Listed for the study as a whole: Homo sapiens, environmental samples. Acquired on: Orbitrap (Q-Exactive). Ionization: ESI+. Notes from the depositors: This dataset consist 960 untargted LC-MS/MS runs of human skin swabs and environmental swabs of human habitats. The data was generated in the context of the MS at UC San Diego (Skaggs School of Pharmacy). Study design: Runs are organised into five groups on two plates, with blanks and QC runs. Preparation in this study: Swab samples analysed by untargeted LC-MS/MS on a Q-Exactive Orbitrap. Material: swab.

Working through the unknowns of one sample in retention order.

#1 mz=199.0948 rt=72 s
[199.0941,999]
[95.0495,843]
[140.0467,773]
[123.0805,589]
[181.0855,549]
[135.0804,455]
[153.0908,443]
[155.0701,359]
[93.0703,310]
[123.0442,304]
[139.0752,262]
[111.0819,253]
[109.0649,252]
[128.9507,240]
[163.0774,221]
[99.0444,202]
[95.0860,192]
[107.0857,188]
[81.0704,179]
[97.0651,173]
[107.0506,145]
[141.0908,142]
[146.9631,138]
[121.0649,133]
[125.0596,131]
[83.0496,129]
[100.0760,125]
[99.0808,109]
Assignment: Precursor loses H2O to 181.0855. Fragments with one fitting formula: 155.0701 C8H11O3+, 141.0908 C8H13O2+, 125.0596 C7H9O2+, 123.0442 C7H7O2+, 121.0649 C8H9O+, 109.0649 C7H9O+, 107.0857 C8H11+, 99.0808 C6H11O+, 97.0651 C6H9O+.

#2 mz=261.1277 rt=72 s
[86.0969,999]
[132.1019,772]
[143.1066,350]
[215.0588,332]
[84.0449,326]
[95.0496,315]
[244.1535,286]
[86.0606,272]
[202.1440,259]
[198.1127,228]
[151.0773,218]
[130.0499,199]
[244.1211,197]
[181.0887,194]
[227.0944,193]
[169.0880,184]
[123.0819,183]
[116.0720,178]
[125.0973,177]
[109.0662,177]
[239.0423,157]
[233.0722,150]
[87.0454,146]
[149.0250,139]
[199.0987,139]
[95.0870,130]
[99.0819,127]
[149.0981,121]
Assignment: Fragments with one fitting formula: 143.1066 C8H15O2+, 132.1019 C6H14NO2+, 130.0499 C5H8NO3+, 95.0496 C6H7O+, 86.0969 C5H12N+, 86.0606 C4H8NO+, 84.0449 C4H6NO+. Often a marker: 86.0969 (leucine or isoleucine immonium), 84.0449 (glutamate or glutamine fragment); isomers are possible.

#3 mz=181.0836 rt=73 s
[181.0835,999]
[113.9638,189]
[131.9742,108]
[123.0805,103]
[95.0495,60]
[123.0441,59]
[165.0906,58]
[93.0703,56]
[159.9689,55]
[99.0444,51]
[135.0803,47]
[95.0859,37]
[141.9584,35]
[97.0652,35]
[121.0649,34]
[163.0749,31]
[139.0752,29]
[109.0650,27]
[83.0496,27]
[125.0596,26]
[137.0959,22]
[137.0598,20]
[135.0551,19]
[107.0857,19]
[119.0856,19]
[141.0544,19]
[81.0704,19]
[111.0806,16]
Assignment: Tentative composition C8H14NaO3+. The call may need more than this one scan.

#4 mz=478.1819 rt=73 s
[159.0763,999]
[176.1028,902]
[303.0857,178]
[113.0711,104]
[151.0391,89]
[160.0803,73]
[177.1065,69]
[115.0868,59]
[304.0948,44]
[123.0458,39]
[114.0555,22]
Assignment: Fragments with one fitting formula: 159.0763 C6H11N2O3+, 115.0868 C5H11N2O+, 113.0711 C5H9N2O+.

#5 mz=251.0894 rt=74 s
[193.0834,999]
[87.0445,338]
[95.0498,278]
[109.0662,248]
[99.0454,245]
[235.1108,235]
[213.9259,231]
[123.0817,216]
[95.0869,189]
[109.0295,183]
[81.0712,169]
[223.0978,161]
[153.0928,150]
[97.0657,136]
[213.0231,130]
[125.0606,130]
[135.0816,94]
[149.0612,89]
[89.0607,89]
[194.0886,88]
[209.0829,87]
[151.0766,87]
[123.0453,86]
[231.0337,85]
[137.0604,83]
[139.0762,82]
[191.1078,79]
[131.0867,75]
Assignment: Tentative composition C11H16NaO5+. Another ion of the same compound would help confirm this.

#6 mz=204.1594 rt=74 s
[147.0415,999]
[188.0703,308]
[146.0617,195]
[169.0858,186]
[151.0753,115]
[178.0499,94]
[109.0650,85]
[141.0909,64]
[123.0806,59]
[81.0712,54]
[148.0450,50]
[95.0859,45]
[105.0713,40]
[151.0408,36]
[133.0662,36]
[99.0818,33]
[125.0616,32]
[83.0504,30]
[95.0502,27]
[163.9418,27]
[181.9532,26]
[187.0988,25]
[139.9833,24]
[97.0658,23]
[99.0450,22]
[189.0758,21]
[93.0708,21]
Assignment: Tentative composition C10H22NO3+. A better scan would help confirm this. Much of the strong signal is not assigned to this ion.

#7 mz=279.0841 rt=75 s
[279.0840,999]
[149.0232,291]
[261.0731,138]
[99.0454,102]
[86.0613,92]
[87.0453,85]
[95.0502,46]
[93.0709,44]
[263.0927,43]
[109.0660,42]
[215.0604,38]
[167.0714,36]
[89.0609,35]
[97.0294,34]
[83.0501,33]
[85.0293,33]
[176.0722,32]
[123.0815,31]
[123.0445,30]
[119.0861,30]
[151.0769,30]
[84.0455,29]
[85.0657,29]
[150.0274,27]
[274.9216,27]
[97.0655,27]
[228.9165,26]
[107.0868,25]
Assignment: Tentative composition C12H16NaO6+.

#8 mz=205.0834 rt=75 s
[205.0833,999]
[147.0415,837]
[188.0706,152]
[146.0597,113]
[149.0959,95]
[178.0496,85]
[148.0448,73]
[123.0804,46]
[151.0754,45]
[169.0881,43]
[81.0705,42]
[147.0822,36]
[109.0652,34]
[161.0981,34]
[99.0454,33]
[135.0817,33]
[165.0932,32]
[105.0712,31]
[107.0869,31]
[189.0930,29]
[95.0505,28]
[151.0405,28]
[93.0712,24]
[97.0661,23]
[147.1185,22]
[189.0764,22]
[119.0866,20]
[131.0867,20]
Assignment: Likely formula C10H14O3 ([M+Na]+, ion C10H14NaO3+). A better scan would help confirm this.
Peak assignments: 205.0833: precursor | 151.0754: C9H11O2+ loss of CH3NaO | 147.0415: C7H8NaO2+ loss of C3H6O | 109.0652: C7H9O+ loss of C3H5NaO2 | 81.0705: C6H9+
